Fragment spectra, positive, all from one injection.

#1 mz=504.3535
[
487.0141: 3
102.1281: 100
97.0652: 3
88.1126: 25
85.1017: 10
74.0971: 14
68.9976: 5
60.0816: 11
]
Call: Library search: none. Tentative formulas, best first: C26H50NO8+ 0.86. Assuming C26H50NO8+: fragments: 102.1281 C6H16N+, 88.1126 C5H14N+, 85.1017 C6H13+, 74.0971 C4H12N+, 68.9976 C3HO2+, 60.0816 C3H10N+. The spectrum may be mixed. Observed at 14.8 min. CE 30.

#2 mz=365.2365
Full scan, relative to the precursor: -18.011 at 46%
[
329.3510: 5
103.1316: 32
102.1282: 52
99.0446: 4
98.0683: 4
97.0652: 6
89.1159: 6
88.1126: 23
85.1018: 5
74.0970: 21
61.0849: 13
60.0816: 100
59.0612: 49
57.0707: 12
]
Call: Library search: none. No confident formula. Low-mass fragments fit 102.1282 C6H16N+, 97.0652 C6H9O+, 88.1126 C5H14N+, 85.1018 C6H13+, 74.0970 C4H12N+, 60.0816 C3H10N+, 59.0612 C2H7N2+, 57.0707 C4H9+. Observed at 15.4 min. CE 30.

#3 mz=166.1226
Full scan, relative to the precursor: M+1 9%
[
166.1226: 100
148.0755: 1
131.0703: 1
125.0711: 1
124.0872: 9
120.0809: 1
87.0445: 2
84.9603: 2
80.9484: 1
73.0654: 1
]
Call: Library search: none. No confident formula. Precursor loses C2H6O to 120.0809. Low-mass fragments fit 120.0809 C8H10N+, 73.0654 C4H9O+. Observed at 14.8 min. CE 30.

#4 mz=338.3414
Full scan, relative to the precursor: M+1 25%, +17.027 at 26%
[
338.3413: 63 C22H44NO+ precursor
303.3047: 40 C22H39+ loss of H2O + NH3
135.1169: 57 C10H15+
114.0917: 43 C6H12NO+
111.1172: 58 C8H15+
109.1015: 47 C8H13+
97.1016: 99 C7H13+
95.0860: 56 C7H11+
83.0861: 100 C6H11+
81.0705: 49 C6H9+
71.0862: 45 C5H11+
69.0706: 69 C5H9+
60.0816: 51 C3H10N+
57.0707: 70 C4H9+
]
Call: Ion C22H44NO+, likely [M+H]+ of C22H43NO; structure open. Class: Fatty Acyls. Estimated probability 0.93. Observed at 15.0 min. CE 30.

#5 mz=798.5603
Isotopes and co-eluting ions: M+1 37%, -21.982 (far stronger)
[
615.4957: 92
339.2890: 6
184.0734: 100
146.9818: 46 C2H5NaO4P+
102.1282: 7 C6H16N+
86.0970: 36 C5H12N+
81.0705: 2
69.0065: 2
69.0045: 5
]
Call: Ion formula probably C42H82NNaO9P+. Class: Glycerophospholipids. Another ion of the same compound would help confirm this. Estimated probability 0.87. Observed at 15.2 min. CE 30.

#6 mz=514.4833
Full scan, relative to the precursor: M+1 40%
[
102.1282: 33
88.1126: 100
85.1017: 3
74.0971: 7
71.0862: 5 C5H11+
69.0423: 2
69.0403: 4
60.0816: 7
]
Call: Ion formula probably C31H64NO4+. The call may need more than this one scan. Estimated probability 0.69. Observed at 14.9 min. CE 30.

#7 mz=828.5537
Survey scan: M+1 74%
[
184.0733: 100 C5H15NO4P+
124.9999: 2
86.0970: 7 C5H12N+
]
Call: Likely the lipid PC 40:9 (C48H78NO8P, [M+H]+). Estimated probability 0.88. Observed at 15.2 min. CE 30.

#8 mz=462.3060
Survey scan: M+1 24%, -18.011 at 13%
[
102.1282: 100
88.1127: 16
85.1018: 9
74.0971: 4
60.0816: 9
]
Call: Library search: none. Tentative formulas, best first: C23H44NO8+ 0.88. Low-mass fragments fit 102.1282 C6H16N+, 88.1127 C5H14N+, 85.1018 C6H13+, 60.0816 C3H10N+. Observed at 14.6 min. CE 30.

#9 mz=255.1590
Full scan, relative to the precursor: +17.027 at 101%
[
219.1014: 43
209.1174: 30 C12H17O3+ loss of C2H6O
201.0908: 35
195.1381: 40 C12H19O2+ loss of C2H4O2
191.1066: 54 C12H15O2+ loss of C2H8O2
167.1066: 43 C10H15O2+ loss of C4H8O2
137.0961: 34 C9H13O+
123.0806: 64 C8H11O+
121.1014: 39 C9H13+
111.0444: 100 C6H7O2+
109.1015: 41 C8H13+
99.0445: 46 C5H7O2+
97.0652: 76 C6H9O+
95.0860: 60 C7H11+
]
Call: Ion C14H23O4+, likely [M+H]+ of C14H22O4; structure open. Estimated probability 0.78. Observed at 15.2 min. CE 30.

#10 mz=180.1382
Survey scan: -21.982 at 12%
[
180.1383: 100 C11H18NO+ precursor
163.1329: 2
162.1279: 2 C11H16N+ loss of H2O
162.0915: 1
138.0996: 1
138.0914: 2 C8H12NO+ loss of C3H6
123.0807: 3 C8H11O+ loss of C3H7N
107.0706: 2
101.0965: 2 C6H13O+ loss of C5H5N
89.0603: 2
88.0222: 1
87.0446: 1
59.0499: 1 C3H7O+
57.0707: 1 C4H9+
]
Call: Ion formula probably C11H18NO+. Estimated probability 0.76. Observed at 15.6 min. CE 30.

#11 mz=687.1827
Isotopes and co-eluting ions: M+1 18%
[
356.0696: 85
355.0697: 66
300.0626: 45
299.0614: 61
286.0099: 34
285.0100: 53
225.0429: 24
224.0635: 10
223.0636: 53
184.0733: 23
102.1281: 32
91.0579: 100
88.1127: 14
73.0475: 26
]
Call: Likely siloxane background ion. Estimated probability 0.95. Observed at 15.4 min. CE 30.

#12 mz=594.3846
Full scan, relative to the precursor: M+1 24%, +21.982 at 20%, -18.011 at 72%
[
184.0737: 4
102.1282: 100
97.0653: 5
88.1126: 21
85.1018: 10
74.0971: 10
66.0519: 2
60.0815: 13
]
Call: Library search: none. No confident formula. Low-mass fragments fit 102.1282 C6H16N+, 88.1126 C5H14N+, 85.1018 C6H13+, 74.0971 C4H12N+, 60.0815 C3H10N+. Observed at 14.9 min. CE 30.

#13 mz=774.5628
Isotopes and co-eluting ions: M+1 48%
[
184.0733: 100 C5H15NO4P+
102.1280: 2
86.0970: 6 C5H12N+
68.9108: 3
]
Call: Likely the lipid PC 34:2;O (C42H80NO9P, [M+H]+). Estimated probability 0.86. Observed at 14.8 min. CE 30.

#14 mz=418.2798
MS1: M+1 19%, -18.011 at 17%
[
102.1281: 100
88.1126: 16
85.1018: 9 C6H13+
74.0971: 19
60.0816: 11
]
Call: Ion formula probably C21H40NO7+. The call may need more than this one scan. Estimated probability 0.58. Observed at 15.5 min. CE 30.

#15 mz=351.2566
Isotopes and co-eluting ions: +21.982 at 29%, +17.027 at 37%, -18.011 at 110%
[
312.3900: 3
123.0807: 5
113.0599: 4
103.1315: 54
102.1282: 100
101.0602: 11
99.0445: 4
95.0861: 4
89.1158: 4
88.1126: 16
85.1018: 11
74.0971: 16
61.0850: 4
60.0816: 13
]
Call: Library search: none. No confident formula. Low-mass fragments fit 123.0807 C8H11O+, 102.1282 C6H16N+, 101.0602 C5H9O2+, 88.1126 C5H14N+, 85.1018 C6H13+, 74.0971 C4H12N+, 60.0816 C3H10N+. Observed at 15.3 min. CE 30.

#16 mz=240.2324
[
240.2322: 100 C15H30NO+ precursor
183.1855: 9
180.1749: 2 C12H22N+ loss of C3H8O
169.1699: 2
141.1387: 4
141.1275: 3 C9H17O+ loss of C6H13N
140.1434: 10 C9H18N+
126.1280: 3 C8H16N+
123.0806: 2 C8H11O+
100.1125: 38 C6H14N+
89.0602: 2
86.0970: 17 C5H12N+
72.0816: 9 C4H10N+
69.0898: 5
]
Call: Ion C15H30NO+, likely [M+H]+ of C15H29NO; structure open. Estimated probability 0.75. Observed at 15.2 min. CE 30.

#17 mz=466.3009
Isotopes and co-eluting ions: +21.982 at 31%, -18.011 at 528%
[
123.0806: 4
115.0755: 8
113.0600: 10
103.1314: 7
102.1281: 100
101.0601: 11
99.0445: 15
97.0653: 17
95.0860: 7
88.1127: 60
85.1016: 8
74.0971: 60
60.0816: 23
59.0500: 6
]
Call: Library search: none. Tentative formulas, best first: C22H44NO9+ 0.80; C26H44NO4S+ 0.12. Assuming C22H44NO9+: assigned ions: 115.0755 C6H11O2+, 113.0600 C6H9O2+, 101.0601 C5H9O2+, 99.0445 C5H7O2+, 97.0653 C6H9O+, 95.0860 C7H11+, 85.1016 C6H13+, 59.0500 C3H7O+. Observed at 15.2 min. CE 30.

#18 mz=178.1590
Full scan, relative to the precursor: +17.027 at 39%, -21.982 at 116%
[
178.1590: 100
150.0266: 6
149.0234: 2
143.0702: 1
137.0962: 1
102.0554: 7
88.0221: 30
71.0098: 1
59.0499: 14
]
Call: Ion formula probably C12H20N+. The call may need more than this one scan. Observed at 15.0 min. CE 30.

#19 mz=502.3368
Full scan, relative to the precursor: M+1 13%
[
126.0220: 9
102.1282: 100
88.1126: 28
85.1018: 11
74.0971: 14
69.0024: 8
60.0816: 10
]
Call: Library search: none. No confident formula. Low-mass fragments fit 102.1282 C6H16N+, 88.1126 C5H14N+, 85.1018 C6H13+, 74.0971 C4H12N+, 60.0816 C3H10N+. Observed at 15.2 min. CE 30.

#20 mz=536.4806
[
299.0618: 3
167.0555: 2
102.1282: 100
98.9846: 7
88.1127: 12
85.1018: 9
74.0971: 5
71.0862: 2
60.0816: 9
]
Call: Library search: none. Tentative formulas, best first: C30H67NO4P+ 0.82. Assuming C30H67NO4P+: peaks explained: 102.1282 C6H16N+, 98.9846 H4O4P+, 88.1127 C5H14N+, 85.1018 C6H13+, 74.0971 C4H12N+, 60.0816 C3H10N+. The spectrum may be mixed. Observed at 14.6 min. CE 30.

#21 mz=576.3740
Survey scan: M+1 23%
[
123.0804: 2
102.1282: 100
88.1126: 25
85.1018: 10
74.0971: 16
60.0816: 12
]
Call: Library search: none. Tentative formulas, best first: C29H54NO10+ 0.81. Assuming C29H54NO10+: peaks explained: 102.1282 C6H16N+, 88.1126 C5H14N+, 85.1018 C6H13+, 74.0971 C4H12N+, 60.0816 C3H10N+. Observed at 15.3 min. CE 30.

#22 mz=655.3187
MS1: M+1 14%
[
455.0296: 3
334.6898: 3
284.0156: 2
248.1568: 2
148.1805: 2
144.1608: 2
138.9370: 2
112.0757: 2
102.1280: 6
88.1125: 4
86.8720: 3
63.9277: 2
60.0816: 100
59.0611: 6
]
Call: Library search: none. No confident formula. Low-mass fragments fit 102.1280 C6H16N+, 60.0816 C3H10N+, 59.0611 C2H7N2+. Observed at 15.6 min. CE 30.

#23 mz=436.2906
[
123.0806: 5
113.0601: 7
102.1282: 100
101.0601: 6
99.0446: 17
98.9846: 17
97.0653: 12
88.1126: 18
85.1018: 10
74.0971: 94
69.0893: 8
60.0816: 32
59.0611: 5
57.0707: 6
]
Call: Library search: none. Tentative formulas, best first: C21H42NO8+ 0.82. Assuming C21H42NO8+: fragment formulas: 123.0806 C8H11O+, 113.0601 C6H9O2+, 101.0601 C5H9O2+, 99.0446 C5H7O2+, 97.0653 C6H9O+, 85.1018 C6H13+, 57.0707 C4H9+. The spectrum may be mixed. Observed at 14.6 min. CE 30.

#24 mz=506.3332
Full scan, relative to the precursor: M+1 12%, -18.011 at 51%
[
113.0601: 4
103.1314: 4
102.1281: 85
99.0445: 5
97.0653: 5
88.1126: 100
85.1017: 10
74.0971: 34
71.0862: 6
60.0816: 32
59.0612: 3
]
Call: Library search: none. Tentative formulas, best first: C25H48NO9+ 0.79. Assuming C25H48NO9+: peaks explained: 99.0445 C5H7O2+, 97.0653 C6H9O+, 85.1017 C6H13+, 71.0862 C5H11+. Observed at 15.4 min. CE 30.

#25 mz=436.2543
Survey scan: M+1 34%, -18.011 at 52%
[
149.0234: 4
113.0601: 8 C6H9O2+
102.1282: 100
101.0602: 5 C5H9O2+
99.0445: 18 C5H7O2+
98.9846: 18
97.0653: 14 C6H9O+
88.1126: 19
85.1018: 9 C6H13+
74.0971: 96
60.0816: 33
59.0612: 4
57.0707: 6 C4H9+
57.0343: 5 C3H5O+
]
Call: Ion formula probably C20H38NO9+. The call may need more than this one scan. Estimated probability 0.65. Observed at 14.6 min. CE 30.

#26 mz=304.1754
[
169.0860: 11 C9H13O3+
123.0807: 8 C8H11O+
113.0600: 10 C6H9O2+
111.1171: 38 C8H15+
109.0651: 8 C7H9O+
102.1281: 73
101.0601: 8 C5H9O2+
99.0445: 13 C5H7O2+
97.0652: 10 C6H9O+
88.1126: 47
85.1017: 9 C6H13+
74.0971: 59
69.0706: 13 C5H9+
60.0816: 100
]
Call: Ion formula probably C14H26NO6+. Estimated probability 0.78. The spectrum may be mixed. Observed at 15.4 min. CE 30.

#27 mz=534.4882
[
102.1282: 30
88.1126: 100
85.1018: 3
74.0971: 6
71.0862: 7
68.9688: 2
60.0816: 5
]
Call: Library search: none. Tentative formulas, best first: C34H64NO3+ 0.94. The first would be C34H63NO3 as [M+H]+. Assuming C34H64NO3+: main product ions: 102.1282 C6H16N+, 88.1126 C5H14N+, 74.0971 C4H12N+, 71.0862 C5H11+, 60.0816 C3H10N+. The spectrum may be mixed. Observed at 15.0 min. CE 30.

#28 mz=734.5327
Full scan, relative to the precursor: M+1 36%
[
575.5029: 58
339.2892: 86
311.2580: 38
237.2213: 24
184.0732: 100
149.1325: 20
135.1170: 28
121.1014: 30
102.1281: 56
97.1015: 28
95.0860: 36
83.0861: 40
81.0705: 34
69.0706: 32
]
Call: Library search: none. Tentative formulas, best first: C39H77NO9P+ 0.86. The first would be C39H76NO9P as [M+H]+. Assuming C39H77NO9P+: fragment formulas: 575.5029 C37H67O4+, 339.2892 C21H39O3+, 311.2580 C19H35O3+, 237.2213 C16H29O+, 184.0732 C5H15NO4P+, 149.1325 C11H17+, 135.1170 C10H15+, 121.1014 C9H13+, 102.1281 C6H16N+, 97.1015 C7H13+, 95.0860 C7H11+, 83.0861 C6H11+, 81.0705 C6H9+, 69.0706 C5H9+. Observed at 15.5 min. CE 30.

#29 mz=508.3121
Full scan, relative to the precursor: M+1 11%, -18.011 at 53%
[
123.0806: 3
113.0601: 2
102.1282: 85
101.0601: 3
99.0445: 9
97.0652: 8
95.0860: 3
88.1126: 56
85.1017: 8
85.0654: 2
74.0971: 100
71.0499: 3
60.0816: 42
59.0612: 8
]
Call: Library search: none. Tentative formulas, best first: C24H46NO10+ 0.79. Assuming C24H46NO10+: peaks explained: 99.0445 C5H7O2+, 97.0652 C6H9O+, 85.1017 C6H13+. Observed at 15.2 min. CE 30.

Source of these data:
Source: Homo sapiens
MS platform: Thermo Q Exactive Orbitrap
Extract: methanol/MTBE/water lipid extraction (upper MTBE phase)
Material: pancreatic cancer cells
Strain: MiaPaCa-2
Run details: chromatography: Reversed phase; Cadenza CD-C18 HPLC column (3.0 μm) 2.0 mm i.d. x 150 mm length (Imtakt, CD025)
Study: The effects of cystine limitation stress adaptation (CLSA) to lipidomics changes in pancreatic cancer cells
